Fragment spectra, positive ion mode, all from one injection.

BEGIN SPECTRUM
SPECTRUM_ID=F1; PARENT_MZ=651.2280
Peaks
137.0588 (I=1000) = C8H9O2+,
167.0698 (I=212) = C9H11O3+,
175.0418 (I=209),
177.0512 (I=99),
201.0531 (I=154) = C12H9O3+,
205.0452 (I=145),
207.0652 (I=306) = C11H11O4+,
231.0591 (I=175),
247.0823 (I=103) = C10H15O7+,
279.0876 (I=120) = C14H15O6+,
307.0915 (I=234),
325.0996 (I=159),
337.1126 (I=140) = C13H21O10+,
347.0706 (I=299),
355.1228 (I=108) = C13H23O11+,
367.1166 (I=209) = C21H19O6+,
385.0094 (I=101),
385.1259 (I=326) = C21H21O7+,
403.1612 (I=117) = C18H27O10+,
471.0721 (I=106) = C19H19O14+,
471.1494 (I=538) = C21H27O12+,
472.1610 (I=110)
END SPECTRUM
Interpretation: Best ion formula, uncertain: C31H39O15+. Confidence 0.60. Retention 197 s.
Chance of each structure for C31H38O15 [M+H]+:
- COc1cc(C2Oc3c(OC)cc(C=CC(=O)OCC4OC(OC(C)(C)C(=O)O)C(O)C(O)C4O)cc3C2CO)cc(OC)c1O (in silico) (10%)
- not listed (90%)

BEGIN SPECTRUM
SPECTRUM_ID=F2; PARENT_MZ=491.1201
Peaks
117.0309 (I=80),
131.0541 (I=40),
137.0910 (I=21),
145.0258 (I=164),
146.0318 (I=34),
149.0593 (I=46) = C9H9O2+,
151.0427 (I=23),
177.0546 (I=1000) = C10H9O3+,
178.0578 (I=141),
181.0411 (I=21),
199.0389 (I=25),
248.1371 (I=27),
260.0992 (I=21),
265.0322 (I=22),
294.0255 (I=20),
319.0913 (I=20),
470.5283 (I=29),
483.2802 (I=21)
END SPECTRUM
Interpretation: Composition C23H23O12+; not identified further. A better scan would help confirm this. Confidence 0.94. Retention 199 s.

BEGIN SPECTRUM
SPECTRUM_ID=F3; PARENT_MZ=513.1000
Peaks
121.0679 (I=51),
133.1012 (I=59) = C10H13+,
145.0282 (I=274) = C9H5O2+,
147.0369 (I=51),
163.0764 (I=51) = C10H11O2+,
177.0538 (I=370) = C10H9O3+,
199.0442 (I=90) = C5H11O8+,
201.9838 (I=61),
215.0201 (I=68) = C8H7O7+,
247.1342 (I=55) = C15H19O3+,
259.1064 (I=90),
281.0672 (I=55) = C13H13O7+,
295.1290 (I=61),
337.0495 (I=660),
338.0537 (I=102),
341.0414 (I=67),
348.1071 (I=102),
387.1223 (I=55),
474.1234 (I=55),
501.0152 (I=53),
501.1733 (I=57),
513.1011 (I=1000) = C23H22NaO12+ precursor
END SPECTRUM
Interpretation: Best ion formula, uncertain: C23H22NaO12+. Confidence 0.83. Retention 202 s.

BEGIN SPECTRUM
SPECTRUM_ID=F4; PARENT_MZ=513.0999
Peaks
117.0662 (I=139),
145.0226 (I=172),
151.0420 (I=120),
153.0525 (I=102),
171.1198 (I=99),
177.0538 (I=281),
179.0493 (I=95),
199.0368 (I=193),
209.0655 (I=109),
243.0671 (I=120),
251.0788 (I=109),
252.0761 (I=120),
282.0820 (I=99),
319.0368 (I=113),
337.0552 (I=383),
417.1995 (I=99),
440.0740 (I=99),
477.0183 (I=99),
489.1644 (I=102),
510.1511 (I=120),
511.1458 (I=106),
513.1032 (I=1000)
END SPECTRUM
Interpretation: Best ion formula, uncertain: C23H22NaO12+. Retention 203 s.

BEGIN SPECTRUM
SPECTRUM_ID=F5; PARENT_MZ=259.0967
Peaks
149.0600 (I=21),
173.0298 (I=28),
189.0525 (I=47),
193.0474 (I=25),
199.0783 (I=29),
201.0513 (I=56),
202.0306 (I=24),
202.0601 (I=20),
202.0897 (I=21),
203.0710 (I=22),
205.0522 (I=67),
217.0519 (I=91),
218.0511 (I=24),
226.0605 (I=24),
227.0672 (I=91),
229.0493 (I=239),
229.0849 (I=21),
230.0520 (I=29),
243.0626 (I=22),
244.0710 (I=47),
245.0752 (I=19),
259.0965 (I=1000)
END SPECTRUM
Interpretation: Composition C15H15O4+; not identified further. A better scan would help confirm this. Retention 188 s.

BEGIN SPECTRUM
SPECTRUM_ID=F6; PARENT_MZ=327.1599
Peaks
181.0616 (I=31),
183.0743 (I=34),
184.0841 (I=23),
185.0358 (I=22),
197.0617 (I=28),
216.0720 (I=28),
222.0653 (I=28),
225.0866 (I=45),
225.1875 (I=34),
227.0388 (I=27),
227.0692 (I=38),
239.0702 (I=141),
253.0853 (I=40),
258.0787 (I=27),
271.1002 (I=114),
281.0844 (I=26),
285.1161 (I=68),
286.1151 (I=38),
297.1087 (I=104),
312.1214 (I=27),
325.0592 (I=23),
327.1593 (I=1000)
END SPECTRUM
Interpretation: Best ion formula, uncertain: C20H23O4+. Retention 195 s.

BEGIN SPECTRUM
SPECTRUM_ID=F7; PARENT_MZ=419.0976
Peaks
77.0390 (I=147) = C6H5+,
105.0329 (I=1000) = C7H5O+,
119.0859 (I=62) = C9H11+,
123.0439 (I=152) = C7H7O2+,
129.0184 (I=69) = C5H5O4+,
156.0945 (I=71),
159.0777 (I=83),
167.0665 (I=74),
169.1038 (I=87),
181.0430 (I=89),
212.1452 (I=67),
213.1245 (I=85),
251.0546 (I=290) = C12H11O6+,
257.1517 (I=71),
271.1574 (I=85),
278.9070 (I=67),
279.0503 (I=107) = C13H11O7+,
291.1213 (I=89),
297.0612 (I=167) = C13H13O8+,
298.0604 (I=69),
359.1898 (I=132),
401.0864 (I=125) = C20H17O9+ (loss of H2O)
END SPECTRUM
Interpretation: Best ion formula, uncertain: C20H19O10+. Confidence 0.58. Retention 209 s.

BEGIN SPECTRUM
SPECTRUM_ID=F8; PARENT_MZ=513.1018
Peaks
145.0297 (I=100) = C9H5O2+,
149.0573 (I=88) = C7H10NaO2+,
177.0555 (I=213) = C10H9O3+,
179.0569 (I=81),
185.0959 (I=78) = C13H13O+,
199.0373 (I=262),
213.0515 (I=120) = C11H10NaO3+,
213.1299 (I=66),
222.0535 (I=66),
231.0090 (I=76),
258.0883 (I=86),
293.0763 (I=83) = C16H14NaO4+,
337.0449 (I=166),
337.0708 (I=117),
355.0713 (I=68),
403.0817 (I=68),
459.0089 (I=76),
462.8369 (I=71),
469.6647 (I=73),
472.3020 (I=76),
507.4969 (I=71),
513.1030 (I=1000) = C23H22NaO12+ precursor
END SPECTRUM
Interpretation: Best ion formula, uncertain: C23H22NaO12+. A better scan would help confirm this. Confidence 0.83. Retention 199 s.

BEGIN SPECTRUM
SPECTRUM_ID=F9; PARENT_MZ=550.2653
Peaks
145.0638 (I=149) = C10H9O+,
159.0817 (I=136) = C11H11O+,
161.0605 (I=395) = C10H9O2+,
167.0710 (I=136) = C9H11O3+,
171.1000 (I=112) = C9H15O3+,
175.0740 (I=113) = C11H11O2+,
187.0788 (I=110),
197.0972 (I=113) = C14H13O+,
243.1037 (I=123),
289.1130 (I=129) = C9H21O10+,
307.1714 (I=113) = C21H23O2+,
339.1955 (I=110) = C22H27O3+,
351.2166 (I=125) = C20H31O5+,
367.1924 (I=119),
369.2122 (I=125) = C16H33O9+,
411.2167 (I=227) = C25H31O5+,
413.2030 (I=134),
419.2030 (I=208) = C23H31O7+,
455.2029 (I=212) = C26H31O7+ (loss of C2H9NO3),
469.2207 (I=206) = C27H33O7+ (loss of CH7NO3),
515.2247 (I=1000) = C28H35O9+ (loss of H2O + NH3),
516.2382 (I=261)
END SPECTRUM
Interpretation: Best ion formula, uncertain: C28H40NO10+. This ion alone may not settle the call. Confidence 0.71. Retention 209 s.

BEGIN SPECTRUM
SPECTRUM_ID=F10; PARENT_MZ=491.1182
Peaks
98.9827 (I=44),
117.0332 (I=41) = C8H5O+,
145.0249 (I=163),
146.1046 (I=44),
147.0445 (I=41) = C9H7O2+,
149.1056 (I=60),
165.0553 (I=54) = C9H9O3+,
174.9700 (I=44),
177.0550 (I=1000) = C10H9O3+,
202.0619 (I=67),
217.1021 (I=40),
233.1133 (I=44),
236.0071 (I=54),
252.0652 (I=41),
264.0463 (I=51),
265.0814 (I=54),
321.7555 (I=43),
332.0659 (I=54),
417.1759 (I=49),
470.1326 (I=105),
475.1320 (I=51),
488.0613 (I=43)
END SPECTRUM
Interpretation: Best ion formula, uncertain: C23H23O12+. Confidence 0.58. Retention 200 s.

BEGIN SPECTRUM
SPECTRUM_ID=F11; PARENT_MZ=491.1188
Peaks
117.0345 (I=52) = C8H5O+,
145.0272 (I=150) = C9H5O2+,
146.0255 (I=22),
149.0602 (I=71) = C9H9O2+,
171.0647 (I=29),
177.0552 (I=1000) = C10H9O3+,
178.0584 (I=139),
179.0619 (I=35),
189.0901 (I=23),
202.1141 (I=24),
212.1526 (I=22),
229.0862 (I=22),
243.1499 (I=24),
272.0861 (I=23),
311.1543 (I=20),
425.1302 (I=21),
488.1831 (I=39)
END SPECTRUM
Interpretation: Ion C23H23O12+, likely [M+H]+ of C23H22O12; structure open. Class: Cinnamic acids and derivatives. Confidence 0.85. Retention 201 s.

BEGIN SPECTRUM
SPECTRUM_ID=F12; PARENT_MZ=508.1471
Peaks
117.0327 (I=63) = C8H5O+,
145.0281 (I=149) = C9H5O2+,
151.0766 (I=45) = C9H11O2+,
177.0078 (I=84),
177.0536 (I=1000) = C10H9O3+,
178.0564 (I=156),
183.0000 (I=55),
216.0282 (I=44) = C11H6NO4+,
244.1026 (I=44) = C7H18NO8+,
246.2792 (I=65),
257.0161 (I=42),
270.0904 (I=44) = C19H12NO+,
279.0540 (I=52) = C6H15O12+,
281.0813 (I=222) = C17H13O4+,
283.0698 (I=44),
301.1165 (I=54),
329.1340 (I=52),
379.1240 (I=49),
427.9917 (I=70),
434.1234 (I=50),
484.7414 (I=52),
486.1639 (I=44)
END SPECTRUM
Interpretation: Best ion formula, uncertain: C23H26NO12+. A better scan would help confirm this. Confidence 0.76. Retention 196 s.

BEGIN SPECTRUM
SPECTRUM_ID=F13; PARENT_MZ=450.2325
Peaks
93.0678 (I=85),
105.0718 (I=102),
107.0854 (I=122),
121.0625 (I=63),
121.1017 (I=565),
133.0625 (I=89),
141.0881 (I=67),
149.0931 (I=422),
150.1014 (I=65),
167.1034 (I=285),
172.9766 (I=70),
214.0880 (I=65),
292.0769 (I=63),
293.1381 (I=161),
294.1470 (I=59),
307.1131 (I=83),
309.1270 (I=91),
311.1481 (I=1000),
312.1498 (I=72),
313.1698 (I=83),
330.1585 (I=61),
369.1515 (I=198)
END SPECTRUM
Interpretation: Composition C20H36NO10+; not identified further. A better scan would help confirm this. Some main peaks are unassigned, so the spectrum may be mixed. Retention 188 s.

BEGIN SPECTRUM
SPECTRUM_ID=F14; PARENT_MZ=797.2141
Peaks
103.0378 (I=70) = C4H7O3+,
127.0391 (I=254) = C6H7O3+,
145.0503 (I=84) = C6H9O4+,
187.0638 (I=52),
191.0715 (I=43) = C11H11O3+,
209.0816 (I=124) = C11H13O4+,
271.0849 (I=57),
289.0905 (I=60) = C12H17O8+,
304.0543 (I=31),
332.0509 (I=89),
332.1058 (I=39),
347.0351 (I=31),
347.0757 (I=1000) = C17H15O8+,
348.0816 (I=160),
349.0780 (I=32),
349.1118 (I=62) = C14H21O10+,
397.1331 (I=32),
398.0921 (I=32),
433.1354 (I=51) = C18H25O12+,
451.1422 (I=43),
795.2282 (I=37),
797.2145 (I=145) = C35H41O21+ precursor
END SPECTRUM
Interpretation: Ion C35H41O21+, likely [M+H]+ of C35H40O21; structure open. Confidence 0.86. Retention 200 s.

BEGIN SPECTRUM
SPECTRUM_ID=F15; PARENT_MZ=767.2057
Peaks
97.0268 (I=38),
117.0408 (I=39),
127.0380 (I=368) = C6H7O3+,
129.0478 (I=36),
145.0535 (I=55),
187.0613 (I=121) = C8H11O5+,
227.9115 (I=33),
271.0790 (I=198) = C12H15O7+,
285.0337 (I=36),
302.0417 (I=34),
316.9972 (I=44) = C7H9O14+,
317.0669 (I=1000) = C16H13O7+,
318.0704 (I=91),
319.0806 (I=33),
349.1003 (I=42),
355.1330 (I=55) = C24H19O3+,
387.1411 (I=154),
415.1253 (I=39),
433.1328 (I=102) = C18H25O12+,
451.1461 (I=54) = C18H27O13+,
749.1639 (I=34),
767.1960 (I=144) = C34H39O20+ precursor
END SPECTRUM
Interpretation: Ion C34H39O20+, likely [M+H]+ of C34H38O20; structure open. Confidence 0.80. Retention 198 s.
Chance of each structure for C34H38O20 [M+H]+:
- COc1cc(-c2oc3cc(O)cc(O)c3c(=O)c2OC2OC(COC(=O)CC(C)(O)CC(=O)O)C(O)C(O)C2OC2OC(C)C(=O)C(O)C2O)ccc1O (in silico) (11%)
- not listed (89%)

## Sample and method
Species: Citrus sinensis
Mass spectrometer: maXis 4G
Preparation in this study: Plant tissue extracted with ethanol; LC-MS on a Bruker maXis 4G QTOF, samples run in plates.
Sample metadata: hlb disease rating: 3.5; strain: Hamlin; material: Budwood; health: Sick; genotype: rootstock: Swingle
Project: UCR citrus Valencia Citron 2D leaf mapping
